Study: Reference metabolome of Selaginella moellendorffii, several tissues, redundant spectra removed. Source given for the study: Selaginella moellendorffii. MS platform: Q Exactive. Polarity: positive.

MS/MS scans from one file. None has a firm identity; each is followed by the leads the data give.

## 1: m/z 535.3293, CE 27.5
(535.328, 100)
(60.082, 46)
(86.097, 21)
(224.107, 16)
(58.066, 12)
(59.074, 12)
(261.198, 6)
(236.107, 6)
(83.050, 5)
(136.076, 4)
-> Fragments with one fitting formula: 136.076 C8H10NO+, 86.097 C5H12N+, 83.050 C5H7O+.

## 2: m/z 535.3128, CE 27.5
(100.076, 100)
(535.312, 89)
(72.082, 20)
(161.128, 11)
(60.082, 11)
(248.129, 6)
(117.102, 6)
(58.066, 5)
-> Fragments with one fitting formula: 161.128 C7H17N2O2+, 117.102 C5H13N2O+, 100.076 C5H10NO+. Candidate ion formulas, none certain: C27H43N4O7+, score 0.08.

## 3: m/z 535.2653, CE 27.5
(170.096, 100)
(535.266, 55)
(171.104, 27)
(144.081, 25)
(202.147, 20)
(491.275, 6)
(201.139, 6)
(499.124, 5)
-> Fragments with one fitting formula: 170.096 C12H12N+, 144.081 C10H10N+. Candidate ion formulas, none certain: C27H39N2O9+, score 0.34.

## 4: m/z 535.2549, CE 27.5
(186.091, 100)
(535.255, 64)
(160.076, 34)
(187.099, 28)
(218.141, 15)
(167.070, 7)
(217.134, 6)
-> Candidate ion formulas, none certain: C29H35N4O6+, score 0.10.

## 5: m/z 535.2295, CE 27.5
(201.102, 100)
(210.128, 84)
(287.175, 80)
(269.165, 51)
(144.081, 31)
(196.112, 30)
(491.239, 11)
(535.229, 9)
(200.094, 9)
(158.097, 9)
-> Precursor loses CO2 to 491.239. Fragments with one fitting formula: 158.097 C11H12N+, 144.081 C10H10N+.

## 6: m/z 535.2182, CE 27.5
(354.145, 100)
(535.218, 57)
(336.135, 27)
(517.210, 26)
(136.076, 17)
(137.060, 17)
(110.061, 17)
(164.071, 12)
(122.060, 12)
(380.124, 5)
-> Fragments with one fitting formula: 136.076 C8H10NO+, 122.060 C7H8NO+, 110.061 C6H8NO+. Candidate ion formulas, none certain: C28H31N4O7+, score 0.18.

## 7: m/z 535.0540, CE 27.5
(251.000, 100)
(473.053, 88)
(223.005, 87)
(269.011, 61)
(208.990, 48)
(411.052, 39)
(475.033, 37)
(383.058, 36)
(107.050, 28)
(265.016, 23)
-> Precursor loses C2H4O2 to 475.033. Fragments with one fitting formula: 107.050 C7H7O+.

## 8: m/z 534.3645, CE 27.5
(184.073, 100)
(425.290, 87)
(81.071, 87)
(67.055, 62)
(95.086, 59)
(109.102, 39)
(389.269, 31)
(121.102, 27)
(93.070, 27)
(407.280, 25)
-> Fragments with one fitting formula: 121.102 C9H13+, 109.102 C8H13+, 95.086 C7H11+, 93.070 C7H9+.

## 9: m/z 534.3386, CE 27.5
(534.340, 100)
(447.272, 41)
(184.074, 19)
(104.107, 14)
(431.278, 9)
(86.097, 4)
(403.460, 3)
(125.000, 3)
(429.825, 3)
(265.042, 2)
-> Fragments with one fitting formula: 104.107 C5H14NO+, 86.097 C5H12N+.

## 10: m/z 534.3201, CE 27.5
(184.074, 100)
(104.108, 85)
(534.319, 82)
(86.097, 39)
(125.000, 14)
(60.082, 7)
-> Likely the lipid PC 18:2 (C26H48NO8P, [M+H]+).
Peak formulas, by exact mass: 60.082 = C3H10N+ | 86.097 = C5H12N+ | 104.108 = C5H14NO+ | 125.000 = C2H6O4P+ | 184.074 = C5H15NO4P+ | 534.319 = precursor

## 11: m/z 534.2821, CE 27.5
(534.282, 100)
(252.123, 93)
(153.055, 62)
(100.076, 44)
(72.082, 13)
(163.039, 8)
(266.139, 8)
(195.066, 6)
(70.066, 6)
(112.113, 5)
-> Fragments with one fitting formula: 153.055 C8H9O3+, 112.113 C7H14N+, 100.076 C5H10NO+. Candidate ion formulas, none certain: C25H45NO9P+, score 0.40.

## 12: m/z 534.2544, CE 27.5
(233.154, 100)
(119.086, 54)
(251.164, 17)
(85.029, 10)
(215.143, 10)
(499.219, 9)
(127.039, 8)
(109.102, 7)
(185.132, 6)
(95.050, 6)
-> Ion formula probably C24H40NO12+. Class: Prenol lipids.
Peak formulas, by exact mass: 85.029 = C4H5O2+ | 95.050 = C6H7O+ | 109.102 = C8H13+ | 119.086 = C9H11+ | 127.039 = C6H7O3+ | 185.132 = C14H17+ | 215.143 = C15H19O+ | 233.154 = C15H21O2+ | 251.164 = C15H23O3+ | 499.219 = C24H35O11+ loss of H2O + NH3

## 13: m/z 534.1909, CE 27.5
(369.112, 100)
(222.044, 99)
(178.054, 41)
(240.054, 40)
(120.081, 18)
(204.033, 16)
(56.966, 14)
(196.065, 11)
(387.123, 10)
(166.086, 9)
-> Fragments with one fitting formula: 120.081 C8H10N+. Candidate ion formulas, none certain: C25H32N3O8S+, score 0.30.

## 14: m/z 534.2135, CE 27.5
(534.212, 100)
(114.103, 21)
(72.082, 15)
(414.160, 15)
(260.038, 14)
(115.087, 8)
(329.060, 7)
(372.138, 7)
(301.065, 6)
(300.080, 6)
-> Fragments with one fitting formula: 115.087 C5H11N2O+, 114.103 C5H12N3+.

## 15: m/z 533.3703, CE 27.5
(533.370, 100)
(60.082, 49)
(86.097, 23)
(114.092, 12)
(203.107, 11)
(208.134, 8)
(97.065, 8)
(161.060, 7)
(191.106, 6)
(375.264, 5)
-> Ion formula probably C29H49N4O5+.
Peak formulas, by exact mass: 60.082 = C3H10N+ | 86.097 = C5H12N+ | 97.065 = C6H9O+ | 114.092 = C6H12NO+ | 161.060 = C10H9O2+ | 191.106 = C12H15O2+ | 203.107 = C13H15O2+ | 208.134 = C12H18NO2+ | 375.264 = C22H35N2O3+ loss of C7H14N2O2 | 533.370 = precursor
